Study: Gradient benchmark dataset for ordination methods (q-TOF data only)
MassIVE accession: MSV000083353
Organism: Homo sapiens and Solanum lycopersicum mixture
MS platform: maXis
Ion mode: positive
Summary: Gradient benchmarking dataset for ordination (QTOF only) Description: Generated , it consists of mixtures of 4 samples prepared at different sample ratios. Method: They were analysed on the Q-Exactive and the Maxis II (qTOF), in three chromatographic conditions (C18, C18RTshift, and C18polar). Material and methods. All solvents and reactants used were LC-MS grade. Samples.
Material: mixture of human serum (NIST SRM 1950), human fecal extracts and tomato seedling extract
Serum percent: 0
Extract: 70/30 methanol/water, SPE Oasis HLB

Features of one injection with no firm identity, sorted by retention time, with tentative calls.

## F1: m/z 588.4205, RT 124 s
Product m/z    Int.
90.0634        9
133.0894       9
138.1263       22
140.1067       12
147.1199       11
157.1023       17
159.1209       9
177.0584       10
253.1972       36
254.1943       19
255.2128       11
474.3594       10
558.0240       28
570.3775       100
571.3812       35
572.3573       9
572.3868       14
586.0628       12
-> Best ion formula, uncertain: C30H58N3O8+. Another ion of the same compound would help confirm this.

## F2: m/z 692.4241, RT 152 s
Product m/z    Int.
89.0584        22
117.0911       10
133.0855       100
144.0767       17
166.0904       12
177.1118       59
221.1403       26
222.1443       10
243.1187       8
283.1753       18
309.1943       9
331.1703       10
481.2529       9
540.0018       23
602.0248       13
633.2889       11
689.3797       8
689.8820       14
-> Best ion formula, uncertain: C34H62NO13+.
Peaks:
89.0584 C4H9O2+
117.0911 C6H13O2+
133.0855 C6H13O3+
177.1118 C8H17O4+
243.1187 C19H15+
283.1753 C12H27O7+
331.1703 C23H23O2+

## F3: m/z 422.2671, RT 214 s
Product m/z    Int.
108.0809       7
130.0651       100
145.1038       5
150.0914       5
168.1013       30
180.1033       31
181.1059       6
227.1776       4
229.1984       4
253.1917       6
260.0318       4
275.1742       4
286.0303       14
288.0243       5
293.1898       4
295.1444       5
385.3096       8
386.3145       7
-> Best ion formula, uncertain: C20H41NO6P+. Another ion of the same compound would help confirm this.
Peaks:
108.0809 C7H10N+
130.0651 C9H8N+
150.0914 C9H12NO+
168.1013 C9H14NO2+
180.1033 C10H14NO2+
227.1776 C17H23+
253.1917 C12H30O3P+
275.1742 C14H28O3P+

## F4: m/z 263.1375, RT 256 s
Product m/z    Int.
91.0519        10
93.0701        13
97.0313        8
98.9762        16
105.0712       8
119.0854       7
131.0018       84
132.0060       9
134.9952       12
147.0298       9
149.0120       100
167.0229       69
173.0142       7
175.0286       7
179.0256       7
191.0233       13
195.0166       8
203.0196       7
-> Likely metal adduct ion.

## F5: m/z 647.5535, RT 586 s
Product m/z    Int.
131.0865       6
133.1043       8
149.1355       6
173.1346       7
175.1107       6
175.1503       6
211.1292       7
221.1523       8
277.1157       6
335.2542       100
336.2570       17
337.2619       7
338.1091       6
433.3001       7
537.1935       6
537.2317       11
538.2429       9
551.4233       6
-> Best ion formula, uncertain: C41H75O5+.
Peaks:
131.0865 C10H11+
175.1107 C12H15O+
221.1523 C14H21O2+
335.2542 C21H35O3+

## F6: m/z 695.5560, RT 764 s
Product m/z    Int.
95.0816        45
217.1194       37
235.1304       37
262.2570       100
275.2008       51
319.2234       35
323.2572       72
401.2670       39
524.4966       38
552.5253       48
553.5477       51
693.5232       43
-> Likely inorganic or metal-containing ion. A better scan would help confirm this.

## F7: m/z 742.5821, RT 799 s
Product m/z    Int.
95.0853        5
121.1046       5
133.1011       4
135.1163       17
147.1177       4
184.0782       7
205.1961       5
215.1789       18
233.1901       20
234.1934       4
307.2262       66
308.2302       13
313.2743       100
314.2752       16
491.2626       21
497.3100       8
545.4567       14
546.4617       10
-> Best ion formula, uncertain: C42H81NO7P+.
Peaks:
95.0853 C7H11+
133.1011 C10H13+
135.1163 C10H15+
147.1177 C11H15+
205.1961 C15H25+
215.1789 C16H23+
233.1901 C16H25O+
307.2262 C19H31O3+
313.2743 C19H37O3+
545.4567 C35H61O4+
546.4617 C31H65NO4P+
